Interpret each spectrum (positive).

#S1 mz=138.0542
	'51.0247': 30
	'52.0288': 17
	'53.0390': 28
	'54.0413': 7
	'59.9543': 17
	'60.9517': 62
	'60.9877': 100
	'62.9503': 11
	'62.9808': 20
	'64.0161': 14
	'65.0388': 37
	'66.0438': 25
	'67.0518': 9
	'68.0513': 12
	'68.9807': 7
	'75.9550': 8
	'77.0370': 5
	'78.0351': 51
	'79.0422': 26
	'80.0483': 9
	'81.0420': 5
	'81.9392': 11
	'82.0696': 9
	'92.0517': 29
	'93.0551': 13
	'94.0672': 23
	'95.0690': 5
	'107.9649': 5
The ion is C7H8NO2+. This scan alone may not settle the call. Much of the strong signal is not assigned to this ion. RT = 73 s

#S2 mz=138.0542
	'51.0236': 41 [C4H3+ loss of C3H5NO2]
	'52.0310': 21
	'53.0373': 21 [C4H5+ loss of C3H3NO2]
	'55.9352': 3
	'58.9507': 3
	'60.9507': 24
	'60.9870': 100
	'61.9521': 6
	'62.9464': 16
	'62.9821': 10
	'65.0375': 93 [C5H5+ loss of C2H3NO2]
	'66.0372': 28
	'67.0416': 9
	'67.0557': 6
	'68.0576': 12
	'69.0205': 6
	'75.9549': 10
	'76.9618': 6
	'78.0338': 41 [C5H4N+ loss of C2H4O2]
	'78.9573': 3
	'78.9947': 8
	'79.0408': 33
	'80.0488': 5 [C5H6N+ loss of C2H2O2]
	'92.0089': 4
	'92.0493': 18 [C6H6N+ loss of CH2O2]
	'94.0647': 11 [C6H8N+ loss of CO2]
	'104.9571': 3
The ion is C7H8NO2+. Likely class: Pyridines and derivatives. (p = 1.00). RT = 68 s

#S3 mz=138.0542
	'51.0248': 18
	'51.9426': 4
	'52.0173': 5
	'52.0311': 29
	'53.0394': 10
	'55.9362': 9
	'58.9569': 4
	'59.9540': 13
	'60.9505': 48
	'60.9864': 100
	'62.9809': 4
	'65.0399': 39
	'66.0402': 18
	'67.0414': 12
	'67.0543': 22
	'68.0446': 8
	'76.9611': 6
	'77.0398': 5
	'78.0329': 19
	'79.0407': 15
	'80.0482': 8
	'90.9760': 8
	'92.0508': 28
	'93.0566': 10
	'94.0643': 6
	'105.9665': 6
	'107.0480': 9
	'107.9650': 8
The ion is C7H8NO2+. Much of the strong signal is not assigned to this ion. RT = 78 s

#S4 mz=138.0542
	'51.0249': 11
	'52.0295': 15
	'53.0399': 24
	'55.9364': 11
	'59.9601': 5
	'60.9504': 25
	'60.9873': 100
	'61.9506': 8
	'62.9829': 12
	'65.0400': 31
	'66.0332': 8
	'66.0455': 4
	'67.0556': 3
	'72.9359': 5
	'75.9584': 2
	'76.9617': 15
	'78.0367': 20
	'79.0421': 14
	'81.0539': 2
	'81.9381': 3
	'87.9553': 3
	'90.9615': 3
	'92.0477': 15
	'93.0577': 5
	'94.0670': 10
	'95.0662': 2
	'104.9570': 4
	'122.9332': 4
The ion is C7H8NO2+. This scan alone may not settle the call. Much of the strong signal is not assigned to this ion. RT = 75 s

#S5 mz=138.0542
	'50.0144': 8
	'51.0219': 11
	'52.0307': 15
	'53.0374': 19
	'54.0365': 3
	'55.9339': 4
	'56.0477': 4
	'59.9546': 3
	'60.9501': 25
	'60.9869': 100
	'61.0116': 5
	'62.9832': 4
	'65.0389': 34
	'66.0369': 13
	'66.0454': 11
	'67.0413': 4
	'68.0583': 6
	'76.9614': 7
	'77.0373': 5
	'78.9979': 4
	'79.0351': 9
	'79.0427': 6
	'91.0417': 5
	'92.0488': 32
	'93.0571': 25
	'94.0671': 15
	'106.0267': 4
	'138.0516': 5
The ion is C7H8NO2+. RT = 73 s

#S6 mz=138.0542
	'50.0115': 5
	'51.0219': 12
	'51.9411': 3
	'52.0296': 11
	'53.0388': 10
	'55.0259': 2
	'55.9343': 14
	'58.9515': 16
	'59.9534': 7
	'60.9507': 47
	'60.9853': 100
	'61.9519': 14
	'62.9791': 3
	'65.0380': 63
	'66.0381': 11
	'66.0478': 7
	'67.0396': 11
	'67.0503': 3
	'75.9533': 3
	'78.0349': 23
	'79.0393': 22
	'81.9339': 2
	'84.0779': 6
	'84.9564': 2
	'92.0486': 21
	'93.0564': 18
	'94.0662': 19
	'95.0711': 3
The ion is C7H8NO2+. Much of the strong signal is not assigned to this ion. RT = 76 s

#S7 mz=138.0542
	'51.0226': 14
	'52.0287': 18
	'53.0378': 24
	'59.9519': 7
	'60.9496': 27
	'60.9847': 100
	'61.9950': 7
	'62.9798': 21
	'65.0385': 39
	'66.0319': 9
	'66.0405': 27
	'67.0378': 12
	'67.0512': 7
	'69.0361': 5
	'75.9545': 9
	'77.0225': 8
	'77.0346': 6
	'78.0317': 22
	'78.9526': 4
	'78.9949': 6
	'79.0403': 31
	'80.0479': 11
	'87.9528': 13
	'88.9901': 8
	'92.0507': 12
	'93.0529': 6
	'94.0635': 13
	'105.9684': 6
The ion is C7H8NO2+. This scan alone may not settle the call. Much of the strong signal is not assigned to this ion. RT = 74 s

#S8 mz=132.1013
	'55.9353': 7
	'56.9420': 11
	'58.0655': 100 [C3H8N+ loss of C3H6O2]
	'59.0723': 21
	'59.9900': 6
	'61.0111': 4
	'74.9182': 6
	'77.0422': 2
	'90.9060': 3
	'100.9333': 4
Ion C6H14NO2+, likely [M+H]+ of C6H13NO2; structure open. Likely class: Carboxylic acids and derivatives. (p = 0.71). RT = 68 s

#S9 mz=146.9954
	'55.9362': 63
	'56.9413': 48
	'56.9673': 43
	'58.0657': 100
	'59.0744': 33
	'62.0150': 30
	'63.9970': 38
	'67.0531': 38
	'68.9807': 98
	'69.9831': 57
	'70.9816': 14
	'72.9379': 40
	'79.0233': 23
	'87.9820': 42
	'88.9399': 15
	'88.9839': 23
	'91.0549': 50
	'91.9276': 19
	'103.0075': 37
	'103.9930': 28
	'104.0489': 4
Likely inorganic or metal-containing ion. This scan alone may not settle the call. (p = 0.78). RT = 68 s

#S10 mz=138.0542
	'50.0163': 5
	'51.0230': 30 [C4H3+ loss of C3H5NO2]
	'52.0309': 53
	'53.0249': 5
	'53.0395': 20 [C4H5+ loss of C3H3NO2]
	'55.0298': 6
	'58.9540': 19
	'59.0083': 5
	'59.9533': 9
	'60.9509': 58
	'60.9873': 100
	'61.9511': 16
	'62.9492': 5
	'62.9830': 21
	'65.0388': 79 [C5H5+ loss of C2H3NO2]
	'66.0374': 25
	'66.0459': 36
	'67.0510': 9
	'74.9332': 6
	'78.0340': 18 [C5H4N+ loss of C2H4O2]
	'79.0415': 19
	'81.0430': 5
	'82.9313': 8
	'87.9552': 16
	'92.0498': 14 [C6H6N+ loss of CH2O2]
	'93.0563': 27
	'94.0670': 16
	'107.9581': 4
The ion is C7H8NO2+. Likely class: Pyridines and derivatives. (p = 1.00). RT = 72 s

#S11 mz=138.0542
	'50.0183': 6
	'51.0231': 41 [C4H3+ loss of C3H5NO2]
	'52.0234': 8
	'52.0321': 11
	'53.0371': 18 [C4H5+ loss of C3H3NO2]
	'55.9341': 23
	'56.0488': 4
	'58.9518': 5
	'59.9541': 6
	'60.9497': 24
	'60.9862': 100
	'61.0082': 7
	'65.0384': 63 [C5H5+ loss of C2H3NO2]
	'66.0343': 12 [C4H4N+ loss of C3H4O2]
	'66.0434': 15
	'67.0423': 1
	'68.0574': 4
	'72.9370': 4
	'78.0336': 29 [C5H4N+ loss of C2H4O2]
	'79.0418': 39
	'81.9349': 3
	'92.0477': 20
	'93.0553': 22
	'94.0655': 25 [C6H8N+ loss of CO2]
	'105.9615': 2
	'107.9572': 5
The ion is C7H8NO2+. Likely class: Pyridines and derivatives. This scan alone may not settle the call. (p = 0.98). RT = 78 s

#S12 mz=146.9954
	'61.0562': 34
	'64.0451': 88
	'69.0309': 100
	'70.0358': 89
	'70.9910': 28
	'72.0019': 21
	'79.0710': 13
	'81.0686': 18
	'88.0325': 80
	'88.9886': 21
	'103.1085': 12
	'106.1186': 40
Tentative composition C4H4ClN2O2+. This scan alone may not settle the call. Much of the strong signal is not assigned to this ion. RT = 69 s

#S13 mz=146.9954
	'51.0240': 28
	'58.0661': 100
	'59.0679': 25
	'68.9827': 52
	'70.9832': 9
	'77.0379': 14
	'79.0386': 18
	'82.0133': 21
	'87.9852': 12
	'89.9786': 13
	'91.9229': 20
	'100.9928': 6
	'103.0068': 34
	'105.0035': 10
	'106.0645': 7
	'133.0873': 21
Likely inorganic or metal-containing ion. This scan alone may not settle the call. (p = 0.77). RT = 67 s

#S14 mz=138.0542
	'51.0224': 21 [C4H3+ loss of C3H5NO2]
	'52.0312': 12
	'53.0381': 36 [C4H5+ loss of C3H3NO2]
	'55.0421': 4
	'60.9500': 26
	'60.9872': 100
	'61.0098': 3
	'61.9510': 5
	'62.9838': 14
	'63.9964': 5
	'65.0383': 48 [C5H5+ loss of C2H3NO2]
	'66.0474': 6
	'67.0530': 9 [C5H7+ loss of C2HNO2]
	'72.9381': 2
	'77.0249': 4
	'78.0329': 17 [C5H4N+ loss of C2H4O2]
	'78.9589': 3
	'79.0413': 20
	'80.0491': 18 [C5H6N+ loss of C2H2O2]
	'88.9919': 3
	'91.0386': 7
	'92.0490': 20 [C6H6N+ loss of CH2O2]
	'93.0566': 14
	'94.0648': 14 [C6H8N+ loss of CO2]
	'95.0672': 1
	'105.9702': 8
	'123.9389': 5
	'124.9770': 6
The ion is C7H8NO2+. Likely class: Pyridines and derivatives. (p = 1.00). RT = 72 s

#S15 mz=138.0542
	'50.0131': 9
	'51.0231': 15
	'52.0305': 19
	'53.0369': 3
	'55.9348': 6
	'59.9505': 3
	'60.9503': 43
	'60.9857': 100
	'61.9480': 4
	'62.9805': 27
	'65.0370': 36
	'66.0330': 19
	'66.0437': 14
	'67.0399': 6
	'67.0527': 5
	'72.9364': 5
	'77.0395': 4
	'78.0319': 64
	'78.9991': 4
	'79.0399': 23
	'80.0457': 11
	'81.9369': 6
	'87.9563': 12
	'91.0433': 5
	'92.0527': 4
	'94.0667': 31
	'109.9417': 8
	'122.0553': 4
The ion is C7H8NO2+. This scan alone may not settle the call. Much of the strong signal is not assigned to this ion. RT = 77 s

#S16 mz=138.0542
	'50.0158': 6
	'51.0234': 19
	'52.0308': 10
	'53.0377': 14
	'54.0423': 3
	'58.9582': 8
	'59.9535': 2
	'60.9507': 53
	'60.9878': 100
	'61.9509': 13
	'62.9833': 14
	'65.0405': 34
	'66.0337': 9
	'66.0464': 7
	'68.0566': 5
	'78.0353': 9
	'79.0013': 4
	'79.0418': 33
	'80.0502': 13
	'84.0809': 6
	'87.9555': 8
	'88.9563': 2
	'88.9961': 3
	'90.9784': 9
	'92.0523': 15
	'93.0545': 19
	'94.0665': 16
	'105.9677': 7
The ion is C7H8NO2+. This scan alone may not settle the call. Much of the strong signal is not assigned to this ion. RT = 76 s

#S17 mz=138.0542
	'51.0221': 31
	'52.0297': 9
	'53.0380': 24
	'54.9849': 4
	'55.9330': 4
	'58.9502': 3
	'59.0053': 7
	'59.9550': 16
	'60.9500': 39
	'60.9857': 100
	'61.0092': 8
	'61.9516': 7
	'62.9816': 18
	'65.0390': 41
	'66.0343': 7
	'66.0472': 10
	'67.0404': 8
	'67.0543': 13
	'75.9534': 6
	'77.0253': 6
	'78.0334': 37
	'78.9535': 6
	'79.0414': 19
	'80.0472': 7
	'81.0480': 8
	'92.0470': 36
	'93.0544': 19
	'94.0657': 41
The ion is C7H8NO2+. RT = 74 s

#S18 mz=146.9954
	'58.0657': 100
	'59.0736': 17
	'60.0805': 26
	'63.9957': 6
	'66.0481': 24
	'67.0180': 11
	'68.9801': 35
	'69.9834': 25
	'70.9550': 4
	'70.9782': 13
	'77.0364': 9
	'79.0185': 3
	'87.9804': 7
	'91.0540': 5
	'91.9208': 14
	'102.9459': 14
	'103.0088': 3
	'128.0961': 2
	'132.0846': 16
Likely inorganic or metal-containing ion. This scan alone may not settle the call. (p = 0.77). RT = 70 s

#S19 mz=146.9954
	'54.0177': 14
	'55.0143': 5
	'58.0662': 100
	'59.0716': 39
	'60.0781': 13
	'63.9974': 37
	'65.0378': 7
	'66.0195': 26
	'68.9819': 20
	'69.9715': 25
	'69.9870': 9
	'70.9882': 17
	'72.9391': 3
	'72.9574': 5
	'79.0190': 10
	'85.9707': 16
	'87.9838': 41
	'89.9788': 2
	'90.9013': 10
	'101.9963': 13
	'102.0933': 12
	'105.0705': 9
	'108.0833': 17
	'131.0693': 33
Likely inorganic or metal-containing ion. This scan alone may not settle the call. (p = 0.77). RT = 75 s

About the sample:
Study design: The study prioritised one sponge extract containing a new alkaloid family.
This injection: method: UPLC-QTOF MS/MS, Agilent 6545; run type: standard
Project: Marine Specimens Lab
